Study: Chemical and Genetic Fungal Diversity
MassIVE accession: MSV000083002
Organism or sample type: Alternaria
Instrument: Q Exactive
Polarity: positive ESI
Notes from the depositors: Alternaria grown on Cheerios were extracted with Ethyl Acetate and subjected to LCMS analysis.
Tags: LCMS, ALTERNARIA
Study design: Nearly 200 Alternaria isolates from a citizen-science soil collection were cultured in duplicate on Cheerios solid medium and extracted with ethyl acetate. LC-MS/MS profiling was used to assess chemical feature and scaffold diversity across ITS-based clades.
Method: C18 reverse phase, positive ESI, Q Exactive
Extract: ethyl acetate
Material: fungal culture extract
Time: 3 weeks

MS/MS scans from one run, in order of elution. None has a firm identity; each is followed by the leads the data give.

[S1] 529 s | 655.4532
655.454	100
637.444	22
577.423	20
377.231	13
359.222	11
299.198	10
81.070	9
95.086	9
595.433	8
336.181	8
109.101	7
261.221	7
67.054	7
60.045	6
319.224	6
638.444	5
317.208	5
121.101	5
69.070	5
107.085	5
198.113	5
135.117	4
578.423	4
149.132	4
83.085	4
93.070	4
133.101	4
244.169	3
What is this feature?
Losses from the precursor: H2O to 637.444, C2H4O2 to 595.433. Fragments with one fitting formula: 149.132 C11H17+, 135.117 C10H15+, 133.101 C10H13+, 109.101 C8H13+, 107.085 C8H11+, 95.086 C7H11+, 93.070 C7H9+, 83.085 C6H11+, 81.070 C6H9+, 69.070 C5H9+, 67.054 C5H7+, 60.045 C2H6NO+. Formula: undetermined. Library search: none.

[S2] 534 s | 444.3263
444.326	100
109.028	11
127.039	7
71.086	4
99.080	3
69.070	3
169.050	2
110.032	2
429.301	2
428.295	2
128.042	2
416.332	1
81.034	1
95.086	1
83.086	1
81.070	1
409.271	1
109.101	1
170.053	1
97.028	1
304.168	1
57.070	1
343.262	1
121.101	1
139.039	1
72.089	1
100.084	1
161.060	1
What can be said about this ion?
Losses from the precursor: CO to 416.332. Fragments with one fitting formula: 169.050 C8H9O4+, 139.039 C7H7O3+, 127.039 C6H7O3+, 109.101 C8H13+, 109.028 C6H5O2+, 99.080 C6H11O+, 97.028 C5H5O2+, 95.086 C7H11+, 83.086 C6H11+, 81.070 C6H9+, 81.034 C5H5O+, 71.086 C5H11+, 69.070 C5H9+, 57.070 C4H9+. Formula: undetermined. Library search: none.

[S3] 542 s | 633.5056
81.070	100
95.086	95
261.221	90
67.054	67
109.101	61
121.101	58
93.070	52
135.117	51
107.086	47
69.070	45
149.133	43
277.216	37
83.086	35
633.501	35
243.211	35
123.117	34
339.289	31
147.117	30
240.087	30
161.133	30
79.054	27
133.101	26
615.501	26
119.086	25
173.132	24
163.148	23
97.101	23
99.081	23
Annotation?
Fragments with one fitting formula: 173.132 C13H17+, 163.148 C12H19+, 161.133 C12H17+, 149.133 C11H17+, 147.117 C11H15+, 135.117 C10H15+, 133.101 C10H13+, 123.117 C9H15+, 119.086 C9H11+, 109.101 C8H13+, 107.086 C8H11+, 99.081 C6H11O+, 97.101 C7H13+, 95.086 C7H11+, 93.070 C7H9+, 83.086 C6H11+, 81.070 C6H9+, 79.054 C6H7+, 69.070 C5H9+, 67.054 C5H7+. Formula candidates: C34H69N2O8+ (100% of fragment height). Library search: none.

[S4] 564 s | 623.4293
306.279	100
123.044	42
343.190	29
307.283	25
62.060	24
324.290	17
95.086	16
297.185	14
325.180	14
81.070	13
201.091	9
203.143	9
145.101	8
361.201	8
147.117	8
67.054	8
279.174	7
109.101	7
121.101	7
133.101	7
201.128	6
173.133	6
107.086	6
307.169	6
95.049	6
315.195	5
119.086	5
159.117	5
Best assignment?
Fragments with one fitting formula: 173.133 C13H17+, 147.117 C11H15+, 145.101 C11H13+, 133.101 C10H13+, 123.044 C7H7O2+, 119.086 C9H11+, 109.101 C8H13+, 107.086 C8H11+, 95.086 C7H11+, 95.049 C6H7O+, 81.070 C6H9+, 67.054 C5H7+, 62.060 C2H8NO+. Formula: undetermined. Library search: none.

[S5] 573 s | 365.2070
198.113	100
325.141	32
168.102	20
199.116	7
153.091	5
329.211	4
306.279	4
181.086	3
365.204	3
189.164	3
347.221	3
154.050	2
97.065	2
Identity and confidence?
Fragments with one fitting formula: 168.102 C9H14NO2+, 153.091 C9H13O2+. Formula: undetermined. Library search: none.

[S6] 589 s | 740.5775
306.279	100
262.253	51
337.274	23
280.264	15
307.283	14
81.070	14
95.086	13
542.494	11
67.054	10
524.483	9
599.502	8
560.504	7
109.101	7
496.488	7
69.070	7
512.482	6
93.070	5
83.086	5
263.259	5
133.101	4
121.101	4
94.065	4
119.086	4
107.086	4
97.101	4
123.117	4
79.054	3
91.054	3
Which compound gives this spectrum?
Fragments with one fitting formula: 109.101 C8H13+, 95.086 C7H11+, 93.070 C7H9+, 83.086 C6H11+, 81.070 C6H9+, 69.070 C5H9+, 67.054 C5H7+. Formula: undetermined. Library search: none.

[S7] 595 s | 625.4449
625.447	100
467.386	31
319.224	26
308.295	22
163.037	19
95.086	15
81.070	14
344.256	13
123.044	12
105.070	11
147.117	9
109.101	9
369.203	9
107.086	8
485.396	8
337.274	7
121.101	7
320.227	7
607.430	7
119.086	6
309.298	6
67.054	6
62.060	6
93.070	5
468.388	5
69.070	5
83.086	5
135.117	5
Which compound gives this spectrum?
Ion formula probably C39H61O6+. This scan alone may not settle the call.
Assigned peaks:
- 67.054: C5H7+
- 69.070: C5H9+
- 81.070: C6H9+
- 83.086: C6H11+
- 93.070: C7H9+
- 95.086: C7H11+
- 105.070: C8H9+
- 107.086: C8H11+
- 109.101: C8H13+
- 119.086: C9H11+
- 123.044: C7H7O2+
- 135.117: C10H15+
- 147.117: C11H15+
- 337.274: C21H37O3+
- 625.447: C39H61O6+ precursor

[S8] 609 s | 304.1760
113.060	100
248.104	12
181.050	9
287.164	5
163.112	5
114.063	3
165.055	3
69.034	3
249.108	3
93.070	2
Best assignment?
[M+NH4]+ of C14H22O6; a weak lead is C=C(C)C(=O)OCCOCCOCCOC(=O)C(=C)C or something close to it. Likely class: Carboxylic acids and derivatives.
Possible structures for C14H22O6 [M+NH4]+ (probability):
- C=C(C)C(=O)OCCOCCOCCOC(=O)C(=C)C, p=0.42
- something else, p=0.58
Assigned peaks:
- 113.060: C6H9O2+ (loss of C8H17NO4)
- 163.112: C11H15O+ (loss of C3H11NO5)

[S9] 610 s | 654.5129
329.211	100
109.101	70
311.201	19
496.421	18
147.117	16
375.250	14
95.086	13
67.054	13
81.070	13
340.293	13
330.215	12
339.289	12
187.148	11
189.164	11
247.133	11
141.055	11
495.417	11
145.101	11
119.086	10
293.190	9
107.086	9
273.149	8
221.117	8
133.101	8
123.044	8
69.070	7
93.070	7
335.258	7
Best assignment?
Fragments with one fitting formula: 147.117 C11H15+, 145.101 C11H13+, 141.055 C7H9O3+, 133.101 C10H13+, 123.044 C7H7O2+, 119.086 C9H11+, 109.101 C8H13+, 107.086 C8H11+, 95.086 C7H11+, 93.070 C7H9+, 81.070 C6H9+, 69.070 C5H9+, 67.054 C5H7+. Formula: undetermined. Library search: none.

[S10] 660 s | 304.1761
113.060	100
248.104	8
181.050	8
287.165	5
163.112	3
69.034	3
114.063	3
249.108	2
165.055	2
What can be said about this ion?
[M+NH4]+ of C14H22O6; a weak lead is C=C(C)C(=O)OCCOCCOCCOC(=O)C(=C)C or something close to it. Likely class: Carboxylic acids and derivatives.
Possible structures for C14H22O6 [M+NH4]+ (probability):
- C=C(C)C(=O)OCCOCCOCCOC(=O)C(=C)C, p=0.42
- something else, p=0.58
Assigned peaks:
- 113.060: C6H9O2+ (loss of C8H17NO4)

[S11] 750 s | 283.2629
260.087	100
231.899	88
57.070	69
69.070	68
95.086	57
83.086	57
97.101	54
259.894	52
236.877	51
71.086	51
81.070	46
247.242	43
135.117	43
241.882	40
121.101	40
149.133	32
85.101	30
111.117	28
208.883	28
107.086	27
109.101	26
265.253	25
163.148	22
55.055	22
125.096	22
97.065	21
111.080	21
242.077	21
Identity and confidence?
Ion formula C18H35O2+; adduct and structure open. Likely class: Fatty Acyls.
Assigned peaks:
- 55.055: C4H7+
- 57.070: C4H9+
- 69.070: C5H9+
- 71.086: C5H11+
- 81.070: C6H9+
- 83.086: C6H11+
- 85.101: C6H13+ (loss of C12H22O2)
- 95.086: C7H11+ (loss of C11H24O2)
- 97.065: C6H9O+ (loss of C12H26O)
- 97.101: C7H13+ (loss of C11H22O2)
- 107.086: C8H11+ (loss of C10H24O2)
- 109.101: C8H13+ (loss of C10H22O2)
- 111.080: C7H11O+ (loss of C11H24O)
- 111.117: C8H15+ (loss of C10H20O2)
- 125.096: C8H13O+ (loss of C10H22O)
- 135.117: C10H15+ (loss of C8H20O2)
- 149.133: C11H17+ (loss of C7H18O2)
- 247.242: C18H31+ (loss of 2 H2O)
- 265.253: C18H33O+ (loss of H2O)
